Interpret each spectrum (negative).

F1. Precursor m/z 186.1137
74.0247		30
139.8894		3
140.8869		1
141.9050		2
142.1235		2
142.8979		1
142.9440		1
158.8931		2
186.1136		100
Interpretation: By mass alone: 74.0247 C2H4NO2-. Tentative formulas, best first: C9H16NO3- 0.36. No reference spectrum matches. Energy setting: 10.

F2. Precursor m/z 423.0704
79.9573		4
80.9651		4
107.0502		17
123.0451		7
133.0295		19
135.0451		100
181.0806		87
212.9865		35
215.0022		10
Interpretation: Ion formula probably C18H19N2O6S2-. Energy setting: 40.
Annotated peaks: 107.0502 C7H7O- | 123.0451 C7H7O2- | 133.0295 C8H5O2- | 135.0451 C8H7O2- | 181.0806 C9H13N2S- | 212.9865 C8H5O5S- | 215.0022 C8H7O5S-

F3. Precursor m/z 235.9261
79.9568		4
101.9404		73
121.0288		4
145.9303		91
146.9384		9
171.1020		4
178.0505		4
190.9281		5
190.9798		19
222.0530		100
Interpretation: Reads as inorganic or metal-containing ion. A better scan would help confirm this. Energy setting: 20.

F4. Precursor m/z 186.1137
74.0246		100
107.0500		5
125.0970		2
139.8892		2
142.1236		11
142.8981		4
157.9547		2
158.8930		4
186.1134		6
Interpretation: [M-H]- of C9H17NO3; best candidate, uncertain: N-Heptanoylglycine, CCCCCCC(=O)NCC(=O)O. Likely class: Carboxylic acids and derivatives. Energy setting: 25.
Annotated peaks: 74.0246 C2H4NO2- | 107.0500 C7H7O- (C2H9NO2 lost) | 142.1236 C8H16NO- (CO2 lost) | 186.1134 C9H16NO3- (precursor)
Possible structures for C9H17NO3 [M-H]- (probability): N-Heptanoylglycine, CCCCCCC(=O)NCC(=O)O: 54% | 4-methylhexanoylglycine, CCC(C)CCC(=O)NCC(=O)O: 3% | not listed: 43%

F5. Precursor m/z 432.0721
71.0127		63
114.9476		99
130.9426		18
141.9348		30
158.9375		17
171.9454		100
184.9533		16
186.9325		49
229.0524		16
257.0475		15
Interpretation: By mass alone: 71.0127 C3H3O2-. Formula: undetermined. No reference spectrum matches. Energy setting: 50.

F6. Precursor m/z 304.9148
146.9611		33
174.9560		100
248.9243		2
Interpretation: Reads as inorganic or metal-containing ion. A better scan would help confirm this. Energy setting: 25.

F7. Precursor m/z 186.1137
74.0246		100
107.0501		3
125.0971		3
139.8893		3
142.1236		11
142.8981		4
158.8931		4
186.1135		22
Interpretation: [M-H]- of C9H17NO3; best candidate, uncertain: N-Heptanoylglycine, CCCCCCC(=O)NCC(=O)O. Likely class: Carboxylic acids and derivatives. Energy setting: 20.
Annotated peaks: 74.0246 C2H4NO2- | 142.1236 C8H16NO- (CO2 lost) | 186.1135 C9H16NO3- (precursor)
Possible structures for C9H17NO3 [M-H]- (probability): N-Heptanoylglycine, CCCCCCC(=O)NCC(=O)O: 54% | 4-methylhexanoylglycine, CCC(C)CCC(=O)NCC(=O)O: 3% | not listed: 43%

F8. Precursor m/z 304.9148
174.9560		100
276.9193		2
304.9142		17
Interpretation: Reads as inorganic or metal-containing ion. A better scan would help confirm this. Energy setting: 15.

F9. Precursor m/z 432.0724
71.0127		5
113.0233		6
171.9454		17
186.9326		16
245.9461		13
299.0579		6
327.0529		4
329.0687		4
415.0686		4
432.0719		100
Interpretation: By mass alone: 71.0127 C3H3O2-. Formula: undetermined. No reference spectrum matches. Energy setting: 25.

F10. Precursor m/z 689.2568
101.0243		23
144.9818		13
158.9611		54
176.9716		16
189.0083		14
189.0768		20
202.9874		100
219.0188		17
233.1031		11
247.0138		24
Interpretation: By mass alone: 101.0243 C4H5O3-. Formula: undetermined. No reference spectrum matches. Energy setting: 40.

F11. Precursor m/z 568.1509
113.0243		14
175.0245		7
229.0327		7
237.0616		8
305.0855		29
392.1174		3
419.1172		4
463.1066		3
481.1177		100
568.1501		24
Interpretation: By mass alone: 113.0243 C5H5O3-. Tentative formulas, best first: C25H30NO12S- 0.38. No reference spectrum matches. Energy setting: 25.

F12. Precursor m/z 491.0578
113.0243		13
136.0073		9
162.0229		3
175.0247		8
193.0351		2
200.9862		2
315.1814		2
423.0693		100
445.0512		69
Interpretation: Ion formula probably C19H20N2NaO8S2-. This ion alone may not settle the call. Energy setting: 20.
Annotated peaks: 113.0243 C5H5O3- | 136.0073 C3H6NO3S- | 445.0512 C18H18N2NaO6S2- (CH2O2 lost)

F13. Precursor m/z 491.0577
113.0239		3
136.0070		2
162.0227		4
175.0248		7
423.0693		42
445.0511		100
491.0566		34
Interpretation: Ion formula probably C19H20N2NaO8S2-. This ion alone may not settle the call. Energy setting: 10.
Annotated peaks: 445.0511 C18H18N2NaO6S2- (CH2O2 lost) | 491.0566 C19H20N2NaO8S2- (precursor)

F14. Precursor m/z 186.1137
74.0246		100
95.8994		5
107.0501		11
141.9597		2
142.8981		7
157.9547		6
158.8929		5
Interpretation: By mass alone: 74.0246 C2H4NO2-. Tentative formulas, best first: C9H16NO3- 0.46. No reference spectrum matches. Energy setting: 40.

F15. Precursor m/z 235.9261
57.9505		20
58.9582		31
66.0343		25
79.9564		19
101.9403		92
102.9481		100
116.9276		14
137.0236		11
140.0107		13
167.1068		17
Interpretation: Reads as inorganic or metal-containing ion. Energy setting: 50.

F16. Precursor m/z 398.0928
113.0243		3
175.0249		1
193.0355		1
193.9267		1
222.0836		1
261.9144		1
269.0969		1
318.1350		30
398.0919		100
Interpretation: Losses from the precursor: SO3 to 318.1350. By mass alone: 113.0243 C5H5O3-. Formula: undetermined. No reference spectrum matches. Energy setting: 15.

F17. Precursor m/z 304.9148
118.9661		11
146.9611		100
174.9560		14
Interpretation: Reads as inorganic or metal-containing ion. A better scan would help confirm this. Energy setting: 40.

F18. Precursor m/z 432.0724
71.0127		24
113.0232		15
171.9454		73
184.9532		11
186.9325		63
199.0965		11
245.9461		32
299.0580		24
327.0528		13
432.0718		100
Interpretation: By mass alone: 71.0127 C3H3O2-. Formula: undetermined. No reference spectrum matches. Energy setting: 30.

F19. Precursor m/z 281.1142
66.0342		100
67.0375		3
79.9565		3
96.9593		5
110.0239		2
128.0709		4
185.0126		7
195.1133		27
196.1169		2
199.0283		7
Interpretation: Likely formula C13H18N2O5 ([M-H]-, ion C13H17N2O5-). A better scan would help confirm this. Energy setting: 50.
Annotated peaks: 66.0342 C4H4N- | 195.1133 C10H15N2O2- (C3H2O3 lost)

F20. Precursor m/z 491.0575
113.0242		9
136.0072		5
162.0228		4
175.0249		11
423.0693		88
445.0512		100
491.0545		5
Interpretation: Ion formula probably C19H20N2NaO8S2-. This ion alone may not settle the call. Energy setting: 15.
Annotated peaks: 113.0242 C5H5O3- | 136.0072 C3H6NO3S- | 162.0228 C5H8NO3S- | 445.0512 C18H18N2NaO6S2- (CH2O2 lost) | 491.0545 C19H20N2NaO8S2- (precursor)

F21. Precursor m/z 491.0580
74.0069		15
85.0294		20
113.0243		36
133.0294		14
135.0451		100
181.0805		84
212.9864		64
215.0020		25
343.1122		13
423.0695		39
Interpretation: Ion formula probably C19H20N2NaO8S2-. This ion alone may not settle the call. Energy setting: 40.
Annotated peaks: 74.0069 C2H4NS- | 85.0294 C4H5O2- | 113.0243 C5H5O3- | 133.0294 C8H5O2- | 135.0451 C8H7O2- | 181.0805 C9H13N2S- | 212.9864 C8H5O5S- | 215.0020 C8H7O5S-

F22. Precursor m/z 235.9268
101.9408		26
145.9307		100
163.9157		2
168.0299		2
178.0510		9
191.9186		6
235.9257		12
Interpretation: Reads as inorganic or metal-containing ion. A better scan would help confirm this. Energy setting: 10.

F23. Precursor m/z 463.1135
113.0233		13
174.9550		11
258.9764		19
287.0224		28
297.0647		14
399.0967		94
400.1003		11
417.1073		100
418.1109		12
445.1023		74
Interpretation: Losses from the precursor: H2O to 445.1023, CH2O2 to 417.1073, CH2O2 + H2O to 399.0967. Tentative formulas, best first: C18H24ClN2O10- 0.13. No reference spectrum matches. Energy setting: 25.

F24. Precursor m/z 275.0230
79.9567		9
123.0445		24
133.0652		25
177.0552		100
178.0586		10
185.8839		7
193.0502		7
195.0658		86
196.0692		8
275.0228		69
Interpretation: Likely formula C10H12O7S ([M-H]-, ion C10H11O7S-). A better scan would help confirm this. Energy setting: 30.
Annotated peaks: 123.0445 C7H7O2- | 133.0652 C9H9O- | 177.0552 C10H9O3- (H2O4S lost) | 193.0502 C10H9O4- (H2O3S lost) | 195.0658 C10H11O4- (SO3 lost) | 275.0228 C10H11O7S- (precursor)

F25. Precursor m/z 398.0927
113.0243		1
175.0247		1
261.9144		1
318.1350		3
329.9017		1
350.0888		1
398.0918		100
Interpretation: Losses from the precursor: CH4S to 350.0888, SO3 to 318.1350. By mass alone: 113.0243 C5H5O3-. Formula: undetermined. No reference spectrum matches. Energy setting: 10.

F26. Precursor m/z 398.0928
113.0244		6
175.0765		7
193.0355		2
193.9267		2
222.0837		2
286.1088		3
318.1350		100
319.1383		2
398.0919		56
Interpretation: Losses from the precursor: SO3 to 318.1350. By mass alone: 113.0244 C5H5O3-. Formula: undetermined. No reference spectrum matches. Energy setting: 20.

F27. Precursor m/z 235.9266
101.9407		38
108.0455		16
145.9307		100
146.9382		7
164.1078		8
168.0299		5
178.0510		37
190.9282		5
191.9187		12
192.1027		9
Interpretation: Reads as inorganic or metal-containing ion. A better scan would help confirm this. Energy setting: 15.

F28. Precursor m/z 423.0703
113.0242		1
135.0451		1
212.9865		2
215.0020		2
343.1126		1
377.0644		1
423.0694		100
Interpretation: Ion formula probably C18H19N2O6S2-. A better scan would help confirm this. Energy setting: 15.
Annotated peaks: 113.0242 C5H5O3- | 135.0451 C8H7O2- | 212.9865 C8H5O5S- | 215.0020 C8H7O5S- | 343.1126 C18H19N2O3S- (SO3 lost) | 377.0644 C17H17N2O4S2- (CH2O2 lost) | 423.0694 C18H19N2O6S2- (precursor)

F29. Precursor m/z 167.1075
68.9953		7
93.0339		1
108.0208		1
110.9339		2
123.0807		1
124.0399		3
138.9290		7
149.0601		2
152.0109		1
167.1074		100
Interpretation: Likely formula C10H16O2 ([M-H]-, ion C10H15O2-). Energy setting: 30.

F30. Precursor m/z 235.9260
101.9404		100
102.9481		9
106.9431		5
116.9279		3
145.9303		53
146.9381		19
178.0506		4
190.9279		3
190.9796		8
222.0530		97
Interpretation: Reads as inorganic or metal-containing ion. Energy setting: 25.

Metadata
Organism listed for the study: Homo sapiens
Dataset: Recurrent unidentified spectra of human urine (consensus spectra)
